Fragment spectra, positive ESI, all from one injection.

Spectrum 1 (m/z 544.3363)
    [55.0180,31]
    [55.0550,532] (C4H7+)
    [58.0662,60] (C3H8N+)
    [60.0818,399] (C3H10N+)
    [67.0546,140] (C5H7+)
    [69.0704,529] (C5H9+)
    [71.0761,52]
    [81.0702,160] (C6H9+)
    [83.0862,131] (C6H11+)
    [86.0963,565] (C5H12N+)
    [93.0701,166] (C7H9+)
    [95.0866,82] (C7H11+)
    [104.1067,1000] (C5H14NO+)
    [130.0645,335] (C9H8N+)
    [367.2284,173]
    [463.1522,125]
Annotation: Tentatively the lipid LPC 18:1 (C26H52NO7P, [M+Na]+). Retention time: 573 s.

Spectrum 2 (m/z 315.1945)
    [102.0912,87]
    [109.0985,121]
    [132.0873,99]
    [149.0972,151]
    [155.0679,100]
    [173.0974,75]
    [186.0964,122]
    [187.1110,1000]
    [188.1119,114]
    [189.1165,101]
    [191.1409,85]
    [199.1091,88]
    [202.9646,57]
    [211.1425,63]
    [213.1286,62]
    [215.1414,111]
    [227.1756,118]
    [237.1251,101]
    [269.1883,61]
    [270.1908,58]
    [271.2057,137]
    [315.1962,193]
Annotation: The ion is C20H27O3+. Retention time: 573 s.

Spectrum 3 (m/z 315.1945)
    [69.0704,308] (C5H9+)
    [81.0697,1000] (C6H9+)
    [88.0745,345]
    [91.0518,233]
    [93.0696,456] (C7H9+)
    [97.0654,300] (C6H9O+)
    [105.0689,288]
    [107.0863,454] (C8H11+)
    [121.0658,216] (C8H9O+)
    [133.0634,213]
    [145.0651,286] (C10H9O+)
    [147.0801,387] (C10H11O+)
    [171.0763,257]
    [171.1147,354]
    [174.0743,236]
    [187.1125,808] (C13H15O+)
    [188.1129,624]
    [194.1064,267]
    [199.1088,234]
    [214.1240,295]
    [235.1117,367] (C17H15O+ (loss of C3H12O2))
    [243.1347,223]
Annotation: C20H27O3+; most likely C20H26O3 as [M+H]+. No structure assigned. Retention time: 573 s.
Possible structures for C20H26O3 [M+H]+ (probability): CC(C)c1ccc2c(c1)C(=O)CC1C(C)(C(=O)O)CCCC21C 43%; none of these 57%

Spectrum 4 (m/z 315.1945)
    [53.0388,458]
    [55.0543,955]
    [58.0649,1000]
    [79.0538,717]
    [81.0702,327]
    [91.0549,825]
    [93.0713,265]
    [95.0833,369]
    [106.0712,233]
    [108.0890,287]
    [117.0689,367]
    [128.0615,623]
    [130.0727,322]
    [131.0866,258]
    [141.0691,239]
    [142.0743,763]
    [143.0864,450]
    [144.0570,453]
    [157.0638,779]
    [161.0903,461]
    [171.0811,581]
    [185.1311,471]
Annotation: Fragments with one fitting formula: 143.0864 C11H11+, 91.0549 C7H7+, 81.0702 C6H9+, 79.0538 C6H7+, 58.0649 C3H8N+, 55.0543 C4H7+, 53.0388 C4H5+. No formula scored well. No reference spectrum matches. Retention time: 573 s.

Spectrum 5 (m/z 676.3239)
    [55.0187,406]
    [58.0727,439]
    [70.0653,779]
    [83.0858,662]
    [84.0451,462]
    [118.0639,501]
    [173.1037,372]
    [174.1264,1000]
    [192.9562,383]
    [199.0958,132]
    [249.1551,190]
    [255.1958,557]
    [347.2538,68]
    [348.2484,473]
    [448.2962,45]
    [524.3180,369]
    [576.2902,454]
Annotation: Fragments with one fitting formula: 173.1037 C6H13N4O2+, 84.0451 C4H6NO+, 83.0858 C6H11+, 70.0653 C4H8N+. No formula scored well. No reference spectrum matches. Retention time: 574 s.

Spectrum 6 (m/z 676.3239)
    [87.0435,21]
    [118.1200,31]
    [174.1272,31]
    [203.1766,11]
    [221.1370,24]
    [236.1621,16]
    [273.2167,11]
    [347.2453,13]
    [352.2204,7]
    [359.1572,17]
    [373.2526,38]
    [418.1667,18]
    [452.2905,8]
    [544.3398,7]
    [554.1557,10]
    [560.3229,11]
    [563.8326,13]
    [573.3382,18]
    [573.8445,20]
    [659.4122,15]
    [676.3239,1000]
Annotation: Losses from the precursor: C12H20O10 to 352.2204. Fragments with one fitting formula: 174.1272 C12H16N+, 87.0435 C4H7O2+. No formula scored well. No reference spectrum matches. Retention time: 574 s.

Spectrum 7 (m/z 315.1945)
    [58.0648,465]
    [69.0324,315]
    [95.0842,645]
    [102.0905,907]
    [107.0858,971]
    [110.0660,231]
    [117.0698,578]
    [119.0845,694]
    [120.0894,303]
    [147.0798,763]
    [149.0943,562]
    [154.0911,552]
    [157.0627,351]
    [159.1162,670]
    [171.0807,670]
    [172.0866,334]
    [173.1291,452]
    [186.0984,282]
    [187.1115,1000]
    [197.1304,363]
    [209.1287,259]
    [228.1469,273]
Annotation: C20H27O3+; most likely C20H26O3 as [M+H]+. No structure assigned. Retention time: 575 s.

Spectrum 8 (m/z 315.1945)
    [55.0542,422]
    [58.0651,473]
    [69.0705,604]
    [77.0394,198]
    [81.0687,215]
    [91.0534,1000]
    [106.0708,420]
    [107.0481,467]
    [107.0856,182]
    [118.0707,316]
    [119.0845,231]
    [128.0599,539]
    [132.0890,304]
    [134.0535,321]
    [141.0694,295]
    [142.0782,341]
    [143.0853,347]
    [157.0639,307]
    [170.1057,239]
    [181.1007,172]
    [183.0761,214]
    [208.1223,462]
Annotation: C20H27O3+; most likely C20H26O3 as [M+H]+. No structure assigned. Retention time: 575 s.

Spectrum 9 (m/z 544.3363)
    [85.0644,228] (C5H9O+)
    [86.0964,217] (C5H12N+)
    [87.0987,232]
    [89.0587,455]
    [103.0398,77] (C4H7O3+)
    [104.1063,1000] (C5H14NO+)
    [105.1101,37]
    [133.0845,70]
    [142.8517,24]
    [238.1207,28]
    [241.1097,20]
    [277.1623,75]
    [296.1986,59]
    [465.1009,44]
    [465.1304,51]
    [481.1714,99]
    [485.2631,517] (C23H43NaO7P+ (loss of C3H9N))
    [485.5000,40]
    [486.2672,136]
    [487.0176,39]
    [529.7011,28]
    [544.3364,267] (C26H52NNaO7P+ (precursor))
Annotation: Tentatively the lipid LPC 18:1 (C26H52NO7P, [M+Na]+). This scan alone may not settle the call. Retention time: 575 s.

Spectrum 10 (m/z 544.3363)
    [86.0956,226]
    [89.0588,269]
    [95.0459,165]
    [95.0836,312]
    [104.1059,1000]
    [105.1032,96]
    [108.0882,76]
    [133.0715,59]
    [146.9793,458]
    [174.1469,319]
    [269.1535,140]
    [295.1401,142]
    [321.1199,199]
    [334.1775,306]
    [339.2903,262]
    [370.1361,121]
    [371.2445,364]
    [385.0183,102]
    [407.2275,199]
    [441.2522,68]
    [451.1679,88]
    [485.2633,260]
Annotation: The ion is C26H52NNaO7P+. Retention time: 575 s.

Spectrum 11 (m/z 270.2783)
    [57.0709,209] (C4H9+)
    [58.0650,437] (C3H8N+)
    [62.0599,91] (C2H8NO+)
    [70.0639,25]
    [71.0858,104] (C5H11+)
    [84.0798,43]
    [129.0690,20]
    [135.0779,169]
    [142.0779,66]
    [149.0968,203]
    [161.1345,33]
    [169.0993,46]
    [187.1069,57]
    [270.2794,1000] (C17H36NO+ (precursor))
Annotation: Tentative composition C17H36NO+. Retention time: 575 s.
Possible structures for C17H37NO2 [M+H-H2O]+ (probability): 3-(2-dodecoxyethoxy)propan-1-amine, CCCCCCCCCCCCOCCOCCCN 10%; none of these 90%

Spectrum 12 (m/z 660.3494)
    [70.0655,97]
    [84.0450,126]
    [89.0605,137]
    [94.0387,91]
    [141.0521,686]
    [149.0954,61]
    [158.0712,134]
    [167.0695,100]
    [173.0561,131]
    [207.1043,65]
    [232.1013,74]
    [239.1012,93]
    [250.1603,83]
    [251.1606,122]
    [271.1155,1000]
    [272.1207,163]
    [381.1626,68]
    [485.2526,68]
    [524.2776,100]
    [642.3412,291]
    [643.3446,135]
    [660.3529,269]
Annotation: Losses from the precursor: H2O to 642.3412. Fragments with one fitting formula: 173.0561 C6H9N2O4+, 158.0712 C9H8N3+, 89.0605 C4H9O2+, 84.0450 C4H6NO+, 70.0655 C4H8N+. No formula scored well. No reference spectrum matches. Retention time: 576 s.

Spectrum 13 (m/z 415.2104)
    [55.0555,109]
    [61.0278,173] (C2H5O2+)
    [67.0555,23]
    [69.0338,149] (C4H5O+)
    [79.0546,197] (C6H7+)
    [91.0541,86] (C7H7+)
    [103.0374,106]
    [105.0694,157] (C8H9+)
    [115.0545,47] (C9H7+)
    [117.0690,217]
    [119.0853,1000] (C9H11+)
    [120.0892,193]
    [130.0236,44]
    [155.0847,95]
    [161.0602,40]
    [183.1214,42]
    [209.0125,21]
Annotation: C24H31O6+; most likely C24H30O6 as [M+H]+. No structure assigned. Retention time: 576 s.
Possible structures (probability): Schizandrin, COc1cc2c(c(OC)c1OC)-c1c(cc(OC)c(OC)c1OC)CC(C)(O)C(C)C2 as [M+H-H2O]+ 11%; Dimethyldibenzylidene sorbitol, Cc1ccc(C2OC3COC(c4ccc(C)c(C)c4)OC3C(C(O)CO)O2)cc1C as [M+H]+ 4%; none of these 85%

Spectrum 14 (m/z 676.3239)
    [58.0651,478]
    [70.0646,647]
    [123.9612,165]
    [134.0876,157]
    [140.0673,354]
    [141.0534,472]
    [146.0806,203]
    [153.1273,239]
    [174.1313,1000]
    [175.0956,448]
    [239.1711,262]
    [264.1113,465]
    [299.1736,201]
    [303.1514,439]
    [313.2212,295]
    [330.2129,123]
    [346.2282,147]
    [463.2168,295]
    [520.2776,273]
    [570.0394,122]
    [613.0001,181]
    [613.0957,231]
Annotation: Fragments with one fitting formula: 153.1273 C10H17O+, 70.0646 C4H8N+, 58.0651 C3H8N+. No formula scored well. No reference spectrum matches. Retention time: 577 s.

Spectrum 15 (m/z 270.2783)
    [51.9406,244]
    [55.0573,99]
    [56.0496,324] (C3H6N+)
    [57.0707,106] (C4H9+)
    [58.0657,1000] (C3H8N+)
    [68.0232,57]
    [69.0693,169] (C5H9+)
    [70.0649,128] (C4H8N+)
    [77.0392,117]
    [80.0500,43]
    [91.0533,71]
    [123.0793,46]
    [148.0889,219]
    [157.0863,176]
    [171.0925,155]
    [175.0759,147]
    [191.0835,118]
    [197.8723,67]
    [198.1270,113]
Annotation: Tentative composition C17H36NO+. Retention time: 577 s.

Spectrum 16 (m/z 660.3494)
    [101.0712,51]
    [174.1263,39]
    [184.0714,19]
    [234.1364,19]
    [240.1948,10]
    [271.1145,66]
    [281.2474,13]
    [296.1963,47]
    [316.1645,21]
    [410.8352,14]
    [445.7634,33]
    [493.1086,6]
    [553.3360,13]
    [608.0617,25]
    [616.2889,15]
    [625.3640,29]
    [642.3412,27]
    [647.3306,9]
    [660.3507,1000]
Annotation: Losses from the precursor: H2O to 642.3412. Fragments with one fitting formula: 101.0712 C4H9N2O+. No formula scored well. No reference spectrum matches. Retention time: 578 s.

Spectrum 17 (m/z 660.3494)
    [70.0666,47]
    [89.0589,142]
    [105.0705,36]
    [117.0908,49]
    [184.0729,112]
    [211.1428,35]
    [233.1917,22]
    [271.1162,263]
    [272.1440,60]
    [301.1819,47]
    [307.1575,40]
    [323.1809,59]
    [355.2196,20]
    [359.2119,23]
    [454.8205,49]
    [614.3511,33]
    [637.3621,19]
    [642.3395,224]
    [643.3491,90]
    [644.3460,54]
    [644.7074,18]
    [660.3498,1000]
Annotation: Losses from the precursor: H2O to 642.3395. Fragments with one fitting formula: 105.0705 C8H9+. No formula scored well. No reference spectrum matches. Retention time: 578 s.

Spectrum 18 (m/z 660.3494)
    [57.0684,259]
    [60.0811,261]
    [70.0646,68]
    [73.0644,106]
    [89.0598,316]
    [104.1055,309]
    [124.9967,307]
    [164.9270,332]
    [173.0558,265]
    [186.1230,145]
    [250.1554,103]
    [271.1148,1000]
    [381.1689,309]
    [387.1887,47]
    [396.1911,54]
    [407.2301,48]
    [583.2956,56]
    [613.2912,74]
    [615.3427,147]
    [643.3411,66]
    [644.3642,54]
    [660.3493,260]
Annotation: Fragments with one fitting formula: 173.0558 C6H9N2O4+, 89.0598 C4H9O2+, 70.0646 C4H8N+, 60.0811 C3H10N+. No formula scored well. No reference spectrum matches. Retention time: 578 s.

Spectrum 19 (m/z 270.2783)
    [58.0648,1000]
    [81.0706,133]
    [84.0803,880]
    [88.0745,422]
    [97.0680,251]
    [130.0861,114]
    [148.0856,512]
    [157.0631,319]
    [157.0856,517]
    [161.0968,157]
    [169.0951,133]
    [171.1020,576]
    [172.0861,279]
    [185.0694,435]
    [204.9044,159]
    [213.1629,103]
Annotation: Tentative composition C17H36NO+. Much of the strong signal is not assigned to this ion. Retention time: 579 s.

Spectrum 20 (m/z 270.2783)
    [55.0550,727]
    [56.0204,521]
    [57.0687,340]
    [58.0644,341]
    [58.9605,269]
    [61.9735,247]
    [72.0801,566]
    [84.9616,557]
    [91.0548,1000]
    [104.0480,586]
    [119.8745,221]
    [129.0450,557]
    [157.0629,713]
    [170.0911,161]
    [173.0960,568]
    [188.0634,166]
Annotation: Tentative composition C17H36NO+. Much of the strong signal is not assigned to this ion. Retention time: 579 s.

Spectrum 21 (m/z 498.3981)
    [57.0700,486] (C4H9+)
    [81.0687,184]
    [85.1026,50]
    [89.0602,1000] (C4H9O2+)
    [127.0309,69]
    [149.0964,294] (C10H13O+)
    [187.0168,34]
    [187.1085,94]
    [219.0580,49]
    [265.1833,107]
    [289.0987,136]
    [313.2714,73]
Annotation: Tentative composition C25H56NO8+. This scan alone may not settle the call. Retention time: 579 s.

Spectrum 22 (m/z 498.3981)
    [57.0696,1000] (C4H9+)
    [58.0647,458]
    [79.0530,290]
    [85.1016,356] (C6H13+)
    [95.0853,245] (C7H11+)
    [107.0733,537]
    [108.9603,333]
    [130.9609,218]
    [172.1097,243]
    [173.0929,287]
    [202.0879,123]
    [383.7773,84]
Annotation: The ion is C25H56NO8+. This scan alone may not settle the call. Retention time: 579 s.

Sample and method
Source: Tolypocladium inflatum
Acquired on: 6545 Q-TOF LC/MS
Study design: Prefractions and HPLC fractions from four Tolypocladium fungal species were analysed by LC-MS and molecular networking to find peptaibols and related peptides such as tolypocladamide. The runs include methanol blanks and successive fractionation steps of T. inflatum.
Preparation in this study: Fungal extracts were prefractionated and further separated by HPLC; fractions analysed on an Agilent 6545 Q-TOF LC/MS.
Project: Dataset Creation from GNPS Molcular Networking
